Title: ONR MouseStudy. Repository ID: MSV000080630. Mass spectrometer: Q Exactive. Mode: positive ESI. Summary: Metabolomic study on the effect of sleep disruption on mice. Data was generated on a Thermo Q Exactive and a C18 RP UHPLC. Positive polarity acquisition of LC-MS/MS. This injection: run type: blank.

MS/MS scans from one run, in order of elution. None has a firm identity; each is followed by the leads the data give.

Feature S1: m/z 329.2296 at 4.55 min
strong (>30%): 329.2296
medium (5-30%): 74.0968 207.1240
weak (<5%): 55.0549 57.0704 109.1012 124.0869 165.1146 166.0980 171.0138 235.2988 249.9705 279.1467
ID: Ion formula C16H34NaO5+; adduct and structure open. This ion alone may not settle the call.

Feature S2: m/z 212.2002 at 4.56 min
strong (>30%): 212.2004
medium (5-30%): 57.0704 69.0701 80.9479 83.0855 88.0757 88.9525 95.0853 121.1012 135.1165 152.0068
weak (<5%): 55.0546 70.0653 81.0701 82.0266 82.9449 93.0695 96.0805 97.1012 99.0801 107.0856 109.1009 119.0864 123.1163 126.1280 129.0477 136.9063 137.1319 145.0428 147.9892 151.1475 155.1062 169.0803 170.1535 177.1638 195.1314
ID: Precursor loses H2O + NH3 to 177.1638, C3H6 to 170.1535. Peaks explained: 95.0853 C7H11+, 88.0757 C4H10NO+, 83.0855 C6H11+, 69.0701 C5H9+. Ion formula probably C13H26NO+.

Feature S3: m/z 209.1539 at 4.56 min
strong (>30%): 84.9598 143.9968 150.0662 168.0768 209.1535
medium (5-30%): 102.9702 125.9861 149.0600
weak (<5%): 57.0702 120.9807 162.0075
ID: Ion formula probably C13H21O2+. This spectrum alone may not be enough to confirm it. Some main peaks are unassigned, so the spectrum may be mixed.

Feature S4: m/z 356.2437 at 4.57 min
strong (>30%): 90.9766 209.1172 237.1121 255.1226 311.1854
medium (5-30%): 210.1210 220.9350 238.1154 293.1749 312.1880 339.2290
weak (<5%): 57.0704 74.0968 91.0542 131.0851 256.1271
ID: Precursor loses C2H7N to 311.1854. Ion formula probably C19H34NO5+. This spectrum alone may not be enough to confirm it. Some main peaks are unassigned, so the spectrum may be mixed.

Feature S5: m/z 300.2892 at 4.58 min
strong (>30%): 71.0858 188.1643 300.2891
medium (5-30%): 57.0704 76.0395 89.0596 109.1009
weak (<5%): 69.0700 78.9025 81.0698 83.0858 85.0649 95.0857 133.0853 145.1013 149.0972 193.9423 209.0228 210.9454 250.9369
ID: Assigned ions: 188.1643 C10H22NO2+, 109.1009 C8H13+, 81.0698 C6H9+, 76.0395 C2H6NO2+, 71.0858 C5H11+, 57.0704 C4H9+. Likely formula C18H37NO2 ([M+H]+, ion C18H38NO2+).

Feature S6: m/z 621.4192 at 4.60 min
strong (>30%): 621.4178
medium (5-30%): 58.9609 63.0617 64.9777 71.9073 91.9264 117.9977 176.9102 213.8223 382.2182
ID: Ion formula C30H62NaO11+; adduct and structure open. This ion alone may not settle the call.

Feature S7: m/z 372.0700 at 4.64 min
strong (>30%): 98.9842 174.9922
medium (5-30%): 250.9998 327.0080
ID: Unknown.

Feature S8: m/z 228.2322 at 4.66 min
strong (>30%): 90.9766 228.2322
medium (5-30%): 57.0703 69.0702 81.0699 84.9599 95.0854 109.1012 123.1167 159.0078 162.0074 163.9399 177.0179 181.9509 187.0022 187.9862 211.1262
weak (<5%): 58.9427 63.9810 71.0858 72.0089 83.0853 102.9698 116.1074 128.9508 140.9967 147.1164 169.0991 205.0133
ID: Ion formula probably C14H30NO+. This spectrum alone may not be enough to confirm it. Some main peaks are unassigned, so the spectrum may be mixed.

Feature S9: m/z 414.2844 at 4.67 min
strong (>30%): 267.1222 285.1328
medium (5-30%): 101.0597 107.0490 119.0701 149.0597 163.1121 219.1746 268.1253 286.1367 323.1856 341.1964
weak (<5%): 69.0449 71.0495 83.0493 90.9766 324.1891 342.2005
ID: Ion formula C22H40NO6+; adduct and structure open. Some main peaks are unassigned, so the spectrum may be mixed.

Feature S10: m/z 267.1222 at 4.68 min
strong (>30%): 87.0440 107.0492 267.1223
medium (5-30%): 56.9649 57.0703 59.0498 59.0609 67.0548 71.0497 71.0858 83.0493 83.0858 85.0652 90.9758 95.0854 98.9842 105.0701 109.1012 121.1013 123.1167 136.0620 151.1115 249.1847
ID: Ion formula probably C14H19O5+.

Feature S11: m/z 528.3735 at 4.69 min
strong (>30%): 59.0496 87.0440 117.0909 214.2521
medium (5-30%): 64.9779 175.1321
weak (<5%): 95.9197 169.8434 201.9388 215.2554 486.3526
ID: Peaks explained: 87.0440 C4H7O2+, 59.0496 C3H7O+. Ion formula probably C25H54NO10+.

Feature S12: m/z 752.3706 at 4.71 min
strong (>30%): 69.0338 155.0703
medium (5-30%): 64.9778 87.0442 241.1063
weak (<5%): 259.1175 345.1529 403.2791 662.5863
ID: Likely formula C34H54O17 ([M+NH4]+, ion C34H58NO17+). Likely class: Carboxylic acids and derivatives.
Ranked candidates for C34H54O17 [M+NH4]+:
  CCOC(=O)CC(C)OC(=O)CC(C)OC(=O)CC(C)OC(=O)CC(C)OC(=O)CC(C)OC(=O)CC(C)OC(=O)CC(C)OC(=O)CC(C)O (in silico), p=0.21
  not listed, p=0.79

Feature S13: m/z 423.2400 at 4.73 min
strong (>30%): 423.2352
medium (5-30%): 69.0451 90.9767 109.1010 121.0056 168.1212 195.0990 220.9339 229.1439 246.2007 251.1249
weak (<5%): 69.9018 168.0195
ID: Low-mass fragments fit 109.1010 C8H13+, 69.0451 C3H5N2+.

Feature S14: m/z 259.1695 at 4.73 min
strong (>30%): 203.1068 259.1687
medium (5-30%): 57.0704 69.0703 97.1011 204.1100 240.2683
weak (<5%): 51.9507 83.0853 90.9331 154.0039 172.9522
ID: Precursor loses C4H8 to 203.1068. Peaks explained: 203.1068 C13H15O2+, 97.1011 C7H13+, 57.0704 C4H9+. Ion formula probably C17H23O2+.

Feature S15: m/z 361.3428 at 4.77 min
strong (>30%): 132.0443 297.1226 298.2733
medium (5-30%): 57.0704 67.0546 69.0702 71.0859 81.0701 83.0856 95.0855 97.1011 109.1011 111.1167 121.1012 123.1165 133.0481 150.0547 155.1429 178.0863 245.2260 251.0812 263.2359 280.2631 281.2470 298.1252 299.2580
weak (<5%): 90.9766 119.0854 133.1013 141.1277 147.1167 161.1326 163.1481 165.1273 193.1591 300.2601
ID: Low-mass fragments fit 109.1011 C8H13+, 97.1011 C7H13+, 95.0855 C7H11+, 83.0856 C6H11+, 81.0701 C6H9+.

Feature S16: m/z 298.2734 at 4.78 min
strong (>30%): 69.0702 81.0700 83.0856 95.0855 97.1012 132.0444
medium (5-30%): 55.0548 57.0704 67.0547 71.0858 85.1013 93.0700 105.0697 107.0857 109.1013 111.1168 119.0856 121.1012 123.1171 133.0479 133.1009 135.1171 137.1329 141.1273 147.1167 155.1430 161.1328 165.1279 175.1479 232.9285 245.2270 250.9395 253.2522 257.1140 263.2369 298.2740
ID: Precursor loses H2O + NH3 to 263.2369. Peaks explained: 97.1012 C7H13+, 95.0855 C7H11+, 81.0700 C6H9+. Ion formula C18H36NO2+; adduct and structure open.
